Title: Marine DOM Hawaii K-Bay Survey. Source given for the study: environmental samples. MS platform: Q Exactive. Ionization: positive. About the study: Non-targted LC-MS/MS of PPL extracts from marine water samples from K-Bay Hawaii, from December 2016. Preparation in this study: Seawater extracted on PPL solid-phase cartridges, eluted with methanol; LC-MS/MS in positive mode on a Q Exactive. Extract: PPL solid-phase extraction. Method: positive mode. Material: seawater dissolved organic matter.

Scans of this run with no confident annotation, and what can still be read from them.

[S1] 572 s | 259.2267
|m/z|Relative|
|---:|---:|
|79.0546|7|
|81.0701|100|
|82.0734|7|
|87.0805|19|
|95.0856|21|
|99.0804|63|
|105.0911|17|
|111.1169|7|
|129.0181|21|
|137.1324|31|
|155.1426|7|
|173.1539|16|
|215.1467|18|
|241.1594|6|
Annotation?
By mass alone: 111.1169 C8H15+, 105.0911 C5H13O2+.

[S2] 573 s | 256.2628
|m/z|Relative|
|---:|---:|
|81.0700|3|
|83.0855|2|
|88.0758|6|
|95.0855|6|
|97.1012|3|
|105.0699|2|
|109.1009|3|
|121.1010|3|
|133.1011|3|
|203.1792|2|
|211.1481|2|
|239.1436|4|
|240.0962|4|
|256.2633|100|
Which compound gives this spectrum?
By mass alone: 97.1012 C7H13+, 88.0758 C4H10NO+, 83.0855 C6H11+.

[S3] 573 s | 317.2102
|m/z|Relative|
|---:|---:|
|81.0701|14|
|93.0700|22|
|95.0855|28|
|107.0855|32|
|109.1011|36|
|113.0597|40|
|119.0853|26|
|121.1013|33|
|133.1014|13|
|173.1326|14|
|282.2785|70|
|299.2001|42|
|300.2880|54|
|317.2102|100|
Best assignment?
By mass alone: 173.1326 C13H17+, 133.1014 C10H13+, 121.1013 C9H13+, 119.0853 C9H11+, 109.1011 C8H13+, 107.0855 C8H11+, 95.0855 C7H11+, 93.0700 C7H9+, 81.0701 C6H9+.

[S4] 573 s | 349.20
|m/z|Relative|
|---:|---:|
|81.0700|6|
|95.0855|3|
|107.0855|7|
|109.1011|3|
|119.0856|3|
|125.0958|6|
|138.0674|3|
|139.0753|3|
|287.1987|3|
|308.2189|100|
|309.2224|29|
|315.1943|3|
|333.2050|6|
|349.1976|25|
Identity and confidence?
By mass alone: 107.0855 C8H11+, 81.0700 C6H9+.

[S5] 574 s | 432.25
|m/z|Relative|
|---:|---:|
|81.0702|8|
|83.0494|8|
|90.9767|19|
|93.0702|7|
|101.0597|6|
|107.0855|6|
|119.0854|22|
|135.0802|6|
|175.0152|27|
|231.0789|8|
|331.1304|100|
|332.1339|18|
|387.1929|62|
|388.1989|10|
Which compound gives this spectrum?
By mass alone: 119.0854 C9H11+, 107.0855 C8H11+, 93.0702 C7H9+, 83.0494 C5H7O+, 81.0702 C6H9+.

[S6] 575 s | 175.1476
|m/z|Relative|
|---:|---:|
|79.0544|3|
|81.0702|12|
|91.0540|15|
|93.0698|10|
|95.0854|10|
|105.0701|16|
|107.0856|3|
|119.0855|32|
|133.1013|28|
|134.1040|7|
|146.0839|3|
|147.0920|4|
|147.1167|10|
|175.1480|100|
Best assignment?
By mass alone: 147.1167 C11H15+, 133.1013 C10H13+, 119.0855 C9H11+, 107.0856 C8H11+, 105.0701 C8H9+, 95.0854 C7H11+, 93.0698 C7H9+, 91.0540 C7H7+, 81.0702 C6H9+, 79.0544 C6H7+.

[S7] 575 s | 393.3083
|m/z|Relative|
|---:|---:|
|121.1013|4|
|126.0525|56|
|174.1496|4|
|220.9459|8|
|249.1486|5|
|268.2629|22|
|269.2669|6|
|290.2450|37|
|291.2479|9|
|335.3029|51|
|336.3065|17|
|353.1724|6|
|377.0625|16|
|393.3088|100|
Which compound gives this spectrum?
By mass alone: 174.1496 C9H20NO2+, 121.1013 C9H13+.

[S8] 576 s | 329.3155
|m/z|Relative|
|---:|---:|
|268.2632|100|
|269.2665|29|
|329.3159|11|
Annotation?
Unknown.

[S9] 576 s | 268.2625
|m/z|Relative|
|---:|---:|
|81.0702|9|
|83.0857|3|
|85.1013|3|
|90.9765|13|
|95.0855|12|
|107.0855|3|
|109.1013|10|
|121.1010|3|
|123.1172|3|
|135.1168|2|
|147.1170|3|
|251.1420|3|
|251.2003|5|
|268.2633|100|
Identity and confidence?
By mass alone: 123.1172 C9H15+, 109.1013 C8H13+, 95.0855 C7H11+, 85.1013 C6H13+, 83.0857 C6H11+, 81.0702 C6H9+.

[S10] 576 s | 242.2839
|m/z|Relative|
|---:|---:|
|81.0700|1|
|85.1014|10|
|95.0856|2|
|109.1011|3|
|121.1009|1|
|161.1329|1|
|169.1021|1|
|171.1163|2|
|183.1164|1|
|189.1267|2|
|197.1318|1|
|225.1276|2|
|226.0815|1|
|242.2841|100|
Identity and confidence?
By mass alone: 85.1014 C6H13+.

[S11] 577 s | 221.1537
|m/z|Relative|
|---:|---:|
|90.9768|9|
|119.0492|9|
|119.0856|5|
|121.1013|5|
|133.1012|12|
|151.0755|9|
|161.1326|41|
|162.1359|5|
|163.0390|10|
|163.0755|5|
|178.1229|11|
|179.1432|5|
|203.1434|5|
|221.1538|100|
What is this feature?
By mass alone: 161.1326 C12H17+, 133.1012 C10H13+, 121.1013 C9H13+, 119.0856 C9H11+.

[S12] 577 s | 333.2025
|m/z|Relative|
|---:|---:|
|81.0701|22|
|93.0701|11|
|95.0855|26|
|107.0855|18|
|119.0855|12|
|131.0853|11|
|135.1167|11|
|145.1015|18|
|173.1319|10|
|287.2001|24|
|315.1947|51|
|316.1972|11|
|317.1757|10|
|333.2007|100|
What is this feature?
By mass alone: 135.1167 C10H15+, 131.0853 C10H11+, 119.0855 C9H11+, 107.0855 C8H11+, 95.0855 C7H11+, 93.0701 C7H9+, 81.0701 C6H9+.

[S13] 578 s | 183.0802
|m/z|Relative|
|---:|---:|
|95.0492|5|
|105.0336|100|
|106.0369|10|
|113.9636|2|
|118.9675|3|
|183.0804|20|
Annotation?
Unassigned.

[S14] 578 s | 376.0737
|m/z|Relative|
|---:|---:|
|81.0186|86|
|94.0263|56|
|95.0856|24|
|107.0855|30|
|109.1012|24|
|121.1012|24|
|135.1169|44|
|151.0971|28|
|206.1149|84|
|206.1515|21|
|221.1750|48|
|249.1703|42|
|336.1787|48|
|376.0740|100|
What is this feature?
By mass alone: 135.1169 C10H15+, 121.1012 C9H13+, 109.1012 C8H13+, 107.0855 C8H11+, 95.0856 C7H11+.

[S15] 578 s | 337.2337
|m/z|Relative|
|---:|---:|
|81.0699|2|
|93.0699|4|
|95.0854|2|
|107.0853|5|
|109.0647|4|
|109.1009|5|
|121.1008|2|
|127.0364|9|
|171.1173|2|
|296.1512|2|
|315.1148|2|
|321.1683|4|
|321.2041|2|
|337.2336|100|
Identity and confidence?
By mass alone: 121.1008 C9H13+, 109.1009 C8H13+, 107.0853 C8H11+, 95.0854 C7H11+, 93.0699 C7H9+, 81.0699 C6H9+.

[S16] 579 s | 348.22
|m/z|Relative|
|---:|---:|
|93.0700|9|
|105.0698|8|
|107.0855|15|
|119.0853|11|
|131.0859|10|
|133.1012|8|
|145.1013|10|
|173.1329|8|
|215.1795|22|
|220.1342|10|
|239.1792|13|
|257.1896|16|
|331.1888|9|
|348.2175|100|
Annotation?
By mass alone: 173.1329 C13H17+, 145.1013 C11H13+, 133.1012 C10H13+, 131.0859 C10H11+, 119.0853 C9H11+, 107.0855 C8H11+, 105.0698 C8H9+, 93.0700 C7H9+.

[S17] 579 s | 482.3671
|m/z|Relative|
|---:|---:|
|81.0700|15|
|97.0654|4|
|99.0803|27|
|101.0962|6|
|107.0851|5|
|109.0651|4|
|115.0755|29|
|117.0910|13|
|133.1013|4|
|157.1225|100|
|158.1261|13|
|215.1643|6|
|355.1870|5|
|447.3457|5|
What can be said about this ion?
By mass alone: 81.0700 C6H9+.

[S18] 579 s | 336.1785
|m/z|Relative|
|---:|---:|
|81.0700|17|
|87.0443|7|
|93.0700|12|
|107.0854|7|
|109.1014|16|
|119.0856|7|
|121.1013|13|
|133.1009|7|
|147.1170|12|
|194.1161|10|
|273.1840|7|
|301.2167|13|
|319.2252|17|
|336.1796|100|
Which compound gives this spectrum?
By mass alone: 147.1170 C11H15+, 133.1009 C10H13+, 121.1013 C9H13+, 119.0856 C9H11+, 109.1014 C8H13+, 107.0854 C8H11+, 93.0700 C7H9+, 87.0443 C4H7O2+, 81.0700 C6H9+.

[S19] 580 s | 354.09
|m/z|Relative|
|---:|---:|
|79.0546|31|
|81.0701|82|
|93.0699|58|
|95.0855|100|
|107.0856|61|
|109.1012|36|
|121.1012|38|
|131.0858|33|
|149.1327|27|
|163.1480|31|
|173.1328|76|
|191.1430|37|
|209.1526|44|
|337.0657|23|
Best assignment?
By mass alone: 149.1327 C11H17+, 131.0858 C10H11+, 121.1012 C9H13+, 109.1012 C8H13+, 107.0856 C8H11+, 95.0855 C7H11+, 93.0699 C7H9+, 81.0701 C6H9+, 79.0546 C6H7+.

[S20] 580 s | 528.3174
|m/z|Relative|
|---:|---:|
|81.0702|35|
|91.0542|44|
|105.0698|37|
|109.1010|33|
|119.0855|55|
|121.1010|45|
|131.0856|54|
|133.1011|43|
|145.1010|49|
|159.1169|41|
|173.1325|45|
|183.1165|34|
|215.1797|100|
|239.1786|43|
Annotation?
By mass alone: 173.1325 C13H17+, 159.1169 C12H15+, 145.1010 C11H13+, 133.1011 C10H13+, 131.0856 C10H11+, 121.1010 C9H13+, 119.0855 C9H11+, 109.1010 C8H13+, 105.0698 C8H9+, 91.0542 C7H7+, 81.0702 C6H9+.

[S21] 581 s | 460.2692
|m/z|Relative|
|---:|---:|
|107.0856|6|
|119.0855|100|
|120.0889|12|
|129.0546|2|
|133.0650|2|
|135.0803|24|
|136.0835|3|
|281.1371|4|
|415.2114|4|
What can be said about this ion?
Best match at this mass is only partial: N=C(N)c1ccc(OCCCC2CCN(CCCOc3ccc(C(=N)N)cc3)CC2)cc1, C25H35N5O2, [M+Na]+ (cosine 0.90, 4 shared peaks). By mass alone: 119.0855 C9H11+, 107.0856 C8H11+.

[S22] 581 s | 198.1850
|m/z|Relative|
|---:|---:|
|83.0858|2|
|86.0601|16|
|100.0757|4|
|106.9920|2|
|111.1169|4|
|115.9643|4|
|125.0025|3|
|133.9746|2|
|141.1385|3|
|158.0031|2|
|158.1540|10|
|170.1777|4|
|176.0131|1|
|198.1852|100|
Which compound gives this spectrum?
By mass alone: 141.1385 C8H17N2+, 111.1169 C8H15+, 86.0601 C4H8NO+, 83.0858 C6H11+.

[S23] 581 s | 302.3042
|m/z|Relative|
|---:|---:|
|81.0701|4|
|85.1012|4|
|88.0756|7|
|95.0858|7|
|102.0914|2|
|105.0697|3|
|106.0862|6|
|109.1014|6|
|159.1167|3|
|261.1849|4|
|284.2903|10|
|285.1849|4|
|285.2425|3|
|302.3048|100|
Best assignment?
By mass alone: 106.0862 C4H12NO2+, 95.0858 C7H11+, 88.0756 C4H10NO+, 85.1012 C6H13+, 81.0701 C6H9+.

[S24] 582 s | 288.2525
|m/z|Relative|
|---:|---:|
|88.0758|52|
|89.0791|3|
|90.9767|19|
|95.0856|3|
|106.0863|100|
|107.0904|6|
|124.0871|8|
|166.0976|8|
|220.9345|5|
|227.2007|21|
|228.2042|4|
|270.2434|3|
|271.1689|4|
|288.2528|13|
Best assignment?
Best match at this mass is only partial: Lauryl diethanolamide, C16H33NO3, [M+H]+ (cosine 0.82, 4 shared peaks). By mass alone: 106.0863 C4H12NO2+, 88.0758 C4H10NO+.

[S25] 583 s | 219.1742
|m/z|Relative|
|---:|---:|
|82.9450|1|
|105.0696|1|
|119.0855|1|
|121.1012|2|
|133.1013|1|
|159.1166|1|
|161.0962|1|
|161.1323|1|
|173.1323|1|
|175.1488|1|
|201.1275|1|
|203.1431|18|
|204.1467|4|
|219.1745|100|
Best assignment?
By mass alone: 161.1323 C12H17+, 133.1013 C10H13+, 121.1012 C9H13+, 119.0855 C9H11+.

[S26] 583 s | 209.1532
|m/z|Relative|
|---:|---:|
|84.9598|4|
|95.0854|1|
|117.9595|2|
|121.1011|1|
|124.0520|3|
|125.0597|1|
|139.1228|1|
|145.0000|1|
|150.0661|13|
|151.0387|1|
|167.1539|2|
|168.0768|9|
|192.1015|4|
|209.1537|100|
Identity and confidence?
By mass alone: 167.1539 C10H19N2+, 139.1228 C8H15N2+, 121.1011 C9H13+, 95.0854 C7H11+.

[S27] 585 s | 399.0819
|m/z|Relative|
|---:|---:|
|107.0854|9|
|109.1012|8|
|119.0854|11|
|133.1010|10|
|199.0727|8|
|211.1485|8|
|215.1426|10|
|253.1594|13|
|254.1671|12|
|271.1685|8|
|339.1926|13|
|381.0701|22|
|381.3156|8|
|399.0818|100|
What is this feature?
By mass alone: 133.1010 C10H13+, 119.0854 C9H11+, 109.1012 C8H13+, 107.0854 C8H11+.

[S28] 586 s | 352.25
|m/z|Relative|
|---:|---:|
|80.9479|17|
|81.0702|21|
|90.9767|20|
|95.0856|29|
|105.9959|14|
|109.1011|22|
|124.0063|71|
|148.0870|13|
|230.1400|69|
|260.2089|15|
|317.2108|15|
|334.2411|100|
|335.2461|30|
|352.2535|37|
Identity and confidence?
By mass alone: 109.1011 C8H13+, 95.0856 C7H11+, 81.0702 C6H9+.

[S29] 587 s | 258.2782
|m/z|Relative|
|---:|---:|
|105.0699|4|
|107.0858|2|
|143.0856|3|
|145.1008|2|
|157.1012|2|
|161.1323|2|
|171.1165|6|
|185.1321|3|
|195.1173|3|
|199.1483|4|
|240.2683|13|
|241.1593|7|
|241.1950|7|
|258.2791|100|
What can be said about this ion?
No annotation.
